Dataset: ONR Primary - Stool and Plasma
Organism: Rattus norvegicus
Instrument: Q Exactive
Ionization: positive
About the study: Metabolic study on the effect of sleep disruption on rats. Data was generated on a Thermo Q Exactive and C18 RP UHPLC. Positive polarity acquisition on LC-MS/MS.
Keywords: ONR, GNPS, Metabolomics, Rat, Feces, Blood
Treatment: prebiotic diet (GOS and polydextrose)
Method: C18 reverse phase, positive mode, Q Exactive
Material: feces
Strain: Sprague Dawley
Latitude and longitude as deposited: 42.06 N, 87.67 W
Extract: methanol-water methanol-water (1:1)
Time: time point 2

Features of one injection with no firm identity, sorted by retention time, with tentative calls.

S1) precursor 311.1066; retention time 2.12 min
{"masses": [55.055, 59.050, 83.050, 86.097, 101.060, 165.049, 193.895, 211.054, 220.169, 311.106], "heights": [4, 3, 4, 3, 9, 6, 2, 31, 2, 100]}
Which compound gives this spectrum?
Mass differences fit C6H10O4 to 165.049. Low-mass fragments fit 101.060 C5H9O2+, 86.097 C5H12N+, 83.050 C5H7O+. Candidate ion formulas, none certain: C14H19N2O4S+ (64% of fragment height). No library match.

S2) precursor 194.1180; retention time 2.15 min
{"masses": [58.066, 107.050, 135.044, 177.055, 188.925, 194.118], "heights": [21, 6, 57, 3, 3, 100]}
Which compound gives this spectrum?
[M]+ of C11H16NO2; best candidate, uncertain: (4-carboxyphenyl)methyl-trimethylazanium, C[N+](C)(C)Cc1ccc(C(=O)O)cc1.
Fragment ions: 58.066 C3H8N+; 107.050 C7H7O+ (C4H9NO lost); 135.044 C8H7O2+ (C3H9N lost); 194.118 precursor
Possible structures for C11H16NO2 [M]+ (probability): 0.58 (4-carboxyphenyl)methyl-trimethylazanium, C[N+](C)(C)Cc1ccc(C(=O)O)cc1; 0.06 (3-carboxyphenyl)methyl-trimethylazanium, C[N+](C)(C)Cc1cccc(C(=O)O)c1; 0.36 other

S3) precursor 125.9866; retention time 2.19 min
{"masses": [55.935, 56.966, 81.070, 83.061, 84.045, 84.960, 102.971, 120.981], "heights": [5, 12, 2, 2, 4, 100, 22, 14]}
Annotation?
Probably not a sample metabolite as such: calcium adduct ion, CaC3H4NO2+.

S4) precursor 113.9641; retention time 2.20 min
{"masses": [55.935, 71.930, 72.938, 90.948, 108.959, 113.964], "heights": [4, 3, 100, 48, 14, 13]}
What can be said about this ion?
Probably not a sample metabolite as such: iron adduct ion, FeC2H4NO+.

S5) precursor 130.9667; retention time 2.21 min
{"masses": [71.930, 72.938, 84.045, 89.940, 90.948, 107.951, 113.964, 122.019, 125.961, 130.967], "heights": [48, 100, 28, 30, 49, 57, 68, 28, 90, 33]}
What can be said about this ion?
Probably not a sample metabolite as such: iron adduct ion, FeC2H5NO2+.

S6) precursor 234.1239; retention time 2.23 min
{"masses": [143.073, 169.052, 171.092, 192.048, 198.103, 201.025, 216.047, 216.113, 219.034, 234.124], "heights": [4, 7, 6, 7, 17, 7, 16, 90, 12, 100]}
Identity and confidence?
Best ion formula, uncertain: C12H16N3O2+.
Fragment ions: 171.092 C11H11N2+ (CH5NO2 lost); 198.103 C12H12N3+ (2 H2O lost); 216.113 C12H14N3O+ (H2O lost); 234.124 precursor

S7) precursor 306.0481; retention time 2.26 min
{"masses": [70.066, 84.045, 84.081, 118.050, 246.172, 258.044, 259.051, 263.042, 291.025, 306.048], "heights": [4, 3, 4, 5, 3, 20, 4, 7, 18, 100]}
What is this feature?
Mass differences fit HNCO to 263.042, CH4S to 258.044. Low-mass fragments fit 118.050 C4H8NO3+, 84.081 C5H10N+, 84.045 C4H6NO+. Possible markers: 84.081 (lysine or pipecolate immonium), 84.045 (glutamate or glutamine fragment). Formula: undetermined. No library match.

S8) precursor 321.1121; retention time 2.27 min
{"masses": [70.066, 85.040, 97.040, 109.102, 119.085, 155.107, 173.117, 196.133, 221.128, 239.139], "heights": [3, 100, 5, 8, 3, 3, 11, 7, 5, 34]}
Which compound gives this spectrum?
Low-mass fragments fit 173.117 C9H17O3+, 109.102 C8H13+, 97.040 C4H5N2O+, 85.040 C3H5N2O+. Candidate ion formulas, none certain: C12H21N2O6S+ (76% of fragment height). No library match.

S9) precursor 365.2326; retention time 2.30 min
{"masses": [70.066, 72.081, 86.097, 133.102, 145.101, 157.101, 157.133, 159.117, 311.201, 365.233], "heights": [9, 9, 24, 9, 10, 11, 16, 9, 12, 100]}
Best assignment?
Mass differences fit 3 H2O to 311.201. Low-mass fragments fit 159.117 C12H15+, 157.101 C12H13+, 145.101 C11H13+, 133.102 C10H13+, 86.097 C5H12N+. Possible markers: 86.097 (leucine or isoleucine immonium). Formula: undetermined. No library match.

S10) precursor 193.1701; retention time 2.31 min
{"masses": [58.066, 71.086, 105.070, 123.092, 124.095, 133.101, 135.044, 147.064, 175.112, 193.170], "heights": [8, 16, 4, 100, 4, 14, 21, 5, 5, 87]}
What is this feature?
Best ion formula, uncertain: C12H21N2+.
Fragment ions: 58.066 C3H8N+; 71.086 C5H11+; 123.092 C7H11N2+ (C5H10 lost); 133.101 C10H13+ (C2H8N2 lost); 193.170 precursor

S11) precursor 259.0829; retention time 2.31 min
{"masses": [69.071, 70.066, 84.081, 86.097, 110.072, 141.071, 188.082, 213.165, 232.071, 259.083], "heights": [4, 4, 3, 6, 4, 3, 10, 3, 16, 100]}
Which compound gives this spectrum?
Composition C12H11N4O3+; not identified further. A better scan would help confirm this.

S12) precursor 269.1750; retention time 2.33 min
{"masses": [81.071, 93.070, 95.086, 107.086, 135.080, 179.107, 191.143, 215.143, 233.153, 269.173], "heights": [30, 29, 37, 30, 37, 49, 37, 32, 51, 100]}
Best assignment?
Mass differences fit 3 H2O to 215.143. Low-mass fragments fit 107.086 C8H11+, 95.086 C7H11+, 93.070 C7H9+. Formula: undetermined. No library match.

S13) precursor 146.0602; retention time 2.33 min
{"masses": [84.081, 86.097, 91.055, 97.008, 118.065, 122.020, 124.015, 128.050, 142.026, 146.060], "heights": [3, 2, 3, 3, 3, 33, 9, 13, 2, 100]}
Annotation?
Composition C9H8NO+; not identified further.

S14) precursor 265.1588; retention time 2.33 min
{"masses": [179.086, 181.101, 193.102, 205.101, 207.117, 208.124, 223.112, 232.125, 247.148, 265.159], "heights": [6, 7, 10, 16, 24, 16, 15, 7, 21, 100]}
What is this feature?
Mass differences fit H2O to 247.148, C3H6 to 223.112. Formula: undetermined. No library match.

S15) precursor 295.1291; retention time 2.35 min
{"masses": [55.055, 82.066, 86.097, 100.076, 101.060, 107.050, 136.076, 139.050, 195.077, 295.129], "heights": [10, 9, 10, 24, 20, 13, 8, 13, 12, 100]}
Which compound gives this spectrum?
Best ion formula, uncertain: C14H19N2O5+.
Fragment ions: 55.055 C4H7+; 82.066 C5H8N+; 86.097 C5H12N+; 100.076 C5H10NO+; 101.060 C5H9O2+; 107.050 C7H7O+; 136.076 C8H10NO+; 139.050 C6H7N2O2+; 195.077 C9H11N2O3+; 295.129 precursor

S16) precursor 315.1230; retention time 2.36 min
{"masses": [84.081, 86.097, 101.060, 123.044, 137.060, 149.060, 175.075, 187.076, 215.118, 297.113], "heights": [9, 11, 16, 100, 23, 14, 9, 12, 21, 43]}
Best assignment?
Mass differences fit H2O to 297.113. Low-mass fragments fit 123.044 C7H7O2+, 101.060 C5H9O2+, 86.097 C5H12N+, 84.081 C5H10N+. Formula: undetermined. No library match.

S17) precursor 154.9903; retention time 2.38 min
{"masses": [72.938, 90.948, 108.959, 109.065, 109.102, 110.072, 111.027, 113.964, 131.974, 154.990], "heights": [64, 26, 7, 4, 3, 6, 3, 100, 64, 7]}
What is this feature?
Reads as inorganic or metal-containing ion.

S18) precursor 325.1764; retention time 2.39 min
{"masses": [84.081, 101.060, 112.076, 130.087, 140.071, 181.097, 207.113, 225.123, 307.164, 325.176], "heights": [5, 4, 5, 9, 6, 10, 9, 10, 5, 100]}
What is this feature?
Best ion formula, uncertain: C16H25N2O5+.
Fragment ions: 84.081 C5H10N+; 101.060 C5H9O2+; 112.076 C6H10NO+; 130.087 C6H12NO2+; 140.071 C7H10NO2+; 181.097 C9H13N2O2+; 207.113 C11H15N2O2+; 225.123 C11H17N2O3+; 325.176 precursor

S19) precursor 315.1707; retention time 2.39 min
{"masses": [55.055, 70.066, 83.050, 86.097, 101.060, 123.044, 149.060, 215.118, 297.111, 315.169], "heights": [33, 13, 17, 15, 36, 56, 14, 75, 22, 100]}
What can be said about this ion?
Best ion formula, uncertain: C18H23N2O3+.
Fragment ions: 55.055 C4H7+; 70.066 C4H8N+; 83.050 C5H7O+; 86.097 C5H12N+; 101.060 C5H9O2+; 123.044 C7H7O2+; 149.060 C9H9O2+; 215.118 C13H15N2O+; 315.169 precursor

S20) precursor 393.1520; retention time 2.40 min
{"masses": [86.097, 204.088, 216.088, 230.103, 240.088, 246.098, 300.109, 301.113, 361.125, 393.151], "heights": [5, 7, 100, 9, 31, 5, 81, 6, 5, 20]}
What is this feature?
[M+H]+ of C16H20N6O6; best candidate, uncertain: COC(=O)NC(C(=O)OC)C(O)Cc1c(C)nc2n(C)c3nc[nH]c3c(=O)n12.
Fragment ions: 86.097 C5H12N+; 204.088 C9H10N5O+; 216.088 C10H10N5O+; 300.109 C14H14N5O3+ (C2H7NO3 lost); 361.125 C15H17N6O5+ (CH4O lost); 393.151 precursor
Possible structures for C16H20N6O6 [M+H]+ (probability): 0.67 COC(=O)NC(C(=O)OC)C(O)Cc1c(C)nc2n(C)c3nc[nH]c3c(=O)n12; 0.03 COC(=O)NC(CC(O)c1c(C)nc2n(C)c3nc[nH]c3c(=O)n12)C(=O)OC (in silico); 0.30 other

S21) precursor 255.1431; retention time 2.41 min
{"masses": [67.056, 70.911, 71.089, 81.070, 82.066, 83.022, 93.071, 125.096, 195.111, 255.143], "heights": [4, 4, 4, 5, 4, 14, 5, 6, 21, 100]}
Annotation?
Low-mass fragments fit 125.096 C8H13O+, 82.066 C5H8N+, 81.070 C6H9+. Formula: undetermined. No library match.

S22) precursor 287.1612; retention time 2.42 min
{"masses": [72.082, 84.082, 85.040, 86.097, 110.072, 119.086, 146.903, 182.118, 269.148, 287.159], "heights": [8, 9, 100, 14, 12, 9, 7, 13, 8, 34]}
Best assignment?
Low-mass fragments fit 119.086 C9H11+, 110.072 C5H8N3+, 86.097 C5H12N+, 85.040 C3H5N2O+. Candidate ion formulas, none certain: C14H19N6O+ (45% of fragment height). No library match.

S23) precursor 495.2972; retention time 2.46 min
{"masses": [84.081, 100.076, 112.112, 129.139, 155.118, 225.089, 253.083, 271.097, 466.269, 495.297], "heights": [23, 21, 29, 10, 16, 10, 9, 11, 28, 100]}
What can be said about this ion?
Ion C28H39N4O4+, likely [M+H]+ of C28H38N4O4; structure open.
Fragment ions: 84.081 C5H10N+; 100.076 C5H10NO+; 112.112 C7H14N+; 129.139 C7H17N2+; 155.118 C8H15N2O+; 225.089 C13H11N3O+•; 271.097 C16H15O4+; 466.269 C27H36N3O4+ (CH3N lost); 495.297 precursor
Possible structures for C28H38N4O4 [M+H]+ (probability): 0.13 O=C1CC2NCCCNCCCCN(CCCN1)C(=O)CCc1ccc(O)c(c1)Oc1ccc2cc1 (in silico); 0.03 O=C1CC(c2ccc(O)cc2)NCCCNCCCCN(C(=O)C=Cc2ccc(O)cc2)CCCN1; 0.84 other

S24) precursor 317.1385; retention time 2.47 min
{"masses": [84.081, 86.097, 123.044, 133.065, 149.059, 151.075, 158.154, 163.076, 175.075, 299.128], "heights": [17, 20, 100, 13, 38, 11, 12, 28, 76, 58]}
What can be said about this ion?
Mass differences fit H2O to 299.128. Low-mass fragments fit 158.154 C9H20NO+, 123.044 C7H7O2+, 86.097 C5H12N+, 84.081 C5H10N+. Possible markers: 86.097 (leucine or isoleucine immonium), 84.081 (lysine or pipecolate immonium). Formula: undetermined. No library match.

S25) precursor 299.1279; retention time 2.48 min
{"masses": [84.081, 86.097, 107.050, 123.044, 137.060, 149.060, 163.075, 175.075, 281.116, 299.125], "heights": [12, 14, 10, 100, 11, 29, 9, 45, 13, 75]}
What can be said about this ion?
Low-mass fragments fit 123.044 C7H7O2+, 107.050 C7H7O+, 86.097 C5H12N+, 84.081 C5H10N+. Formula: undetermined. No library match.

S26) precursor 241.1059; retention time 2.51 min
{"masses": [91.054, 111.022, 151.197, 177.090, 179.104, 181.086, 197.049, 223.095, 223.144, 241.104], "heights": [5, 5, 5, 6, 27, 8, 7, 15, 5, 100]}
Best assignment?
Mass differences fit H2O to 223.095, CH2O2 + H2O to 177.090. Low-mass fragments fit 91.054 C7H7+. Possible markers: 91.054 (benzyl or tropylium). Formula: undetermined. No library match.

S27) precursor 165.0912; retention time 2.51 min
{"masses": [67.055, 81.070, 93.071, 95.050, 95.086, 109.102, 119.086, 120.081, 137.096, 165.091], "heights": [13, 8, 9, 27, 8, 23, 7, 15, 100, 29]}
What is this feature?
Mass differences fit CO to 137.096. Candidate ion formulas, none certain: C10H13O2+ (79% of fragment height). Assuming C10H13O2+: assigned ions: 137.096 C9H13O+, 119.086 C9H11+, 109.102 C8H13+, 95.086 C7H11+, 95.050 C6H7O+, 93.071 C7H9+, 81.070 C6H9+, 67.055 C5H7+. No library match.

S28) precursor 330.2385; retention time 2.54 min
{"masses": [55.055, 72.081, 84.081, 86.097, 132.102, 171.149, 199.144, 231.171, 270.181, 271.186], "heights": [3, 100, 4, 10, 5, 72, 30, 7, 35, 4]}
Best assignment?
Ion C16H32N3O4+, likely [M+H]+ of C16H31N3O4; structure open.
Fragment ions: 72.081 C4H10N+; 84.081 C5H10N+; 86.097 C5H12N+; 132.102 C6H14NO2+; 171.149 C9H19N2O+; 199.144 C10H19N2O2+; 231.171 C11H23N2O3+ (C5H9NO lost); 270.181 C13H24N3O3+ (C3H8O lost)
Possible structures for C16H31N3O4 [M+H]+ (probability): 0.29 Val-Val-Leu, CC(C)CC(NC(=O)C(NC(=O)C(N)C(C)C)C(C)C)C(=O)O; 0.18 Val-Val-Ile, CCC(C)C(NC(=O)C(NC(=O)C(N)C(C)C)C(C)C)C(=O)O; 0.53 other

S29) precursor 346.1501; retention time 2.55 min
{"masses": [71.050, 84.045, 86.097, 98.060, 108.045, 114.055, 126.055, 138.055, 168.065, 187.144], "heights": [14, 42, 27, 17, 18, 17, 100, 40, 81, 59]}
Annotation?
Best ion formula, uncertain: C15H24NO8+. This ion alone may not settle the call.
Fragment ions: 71.050 C4H7O+; 168.065 C8H10NO3+

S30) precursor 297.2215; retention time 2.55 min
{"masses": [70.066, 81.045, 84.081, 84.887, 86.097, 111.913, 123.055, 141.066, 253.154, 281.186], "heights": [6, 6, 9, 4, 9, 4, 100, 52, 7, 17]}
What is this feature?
Composition C21H29O+; not identified further. A better scan would help confirm this. Some main peaks are unassigned, so the spectrum may be mixed.

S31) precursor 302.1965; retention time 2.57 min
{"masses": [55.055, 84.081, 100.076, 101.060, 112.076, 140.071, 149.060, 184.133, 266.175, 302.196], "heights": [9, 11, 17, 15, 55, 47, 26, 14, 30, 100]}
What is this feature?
Ion C15H28NO5+, likely [M+H]+ of C15H27NO5; structure open.
Fragment ions: 55.055 C4H7+; 84.081 C5H10N+; 100.076 C5H10NO+; 101.060 C5H9O2+; 112.076 C6H10NO+; 140.071 C7H10NO2+; 149.060 C9H9O2+; 184.133 C10H18NO2+; 266.175 C15H24NO3+ (2 H2O lost); 302.196 precursor

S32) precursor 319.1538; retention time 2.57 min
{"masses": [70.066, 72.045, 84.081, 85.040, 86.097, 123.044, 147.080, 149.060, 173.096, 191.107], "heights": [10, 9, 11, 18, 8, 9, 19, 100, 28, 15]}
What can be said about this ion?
Mass differences fit C6H10O4 to 173.096. Low-mass fragments fit 147.080 C10H11O+, 123.044 C7H7O2+, 86.097 C5H12N+, 85.040 C3H5N2O+, 84.081 C5H10N+, 70.066 C4H8N+. Formula: undetermined. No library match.

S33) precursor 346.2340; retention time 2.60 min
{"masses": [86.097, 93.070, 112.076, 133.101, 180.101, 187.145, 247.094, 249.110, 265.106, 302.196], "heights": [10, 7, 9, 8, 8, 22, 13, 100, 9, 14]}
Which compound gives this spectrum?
Composition C16H32N3O5+; not identified further. A better scan would help confirm this. Some main peaks are unassigned, so the spectrum may be mixed.

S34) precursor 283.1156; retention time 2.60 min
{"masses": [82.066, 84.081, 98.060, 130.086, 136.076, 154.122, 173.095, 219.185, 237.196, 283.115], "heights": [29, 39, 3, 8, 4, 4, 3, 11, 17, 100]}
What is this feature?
Low-mass fragments fit 136.076 C8H10NO+, 130.086 C6H12NO2+, 98.060 C5H8NO+, 84.081 C5H10N+, 82.066 C5H8N+. Possible markers: 84.081 (lysine or pipecolate immonium). Formula: undetermined. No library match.
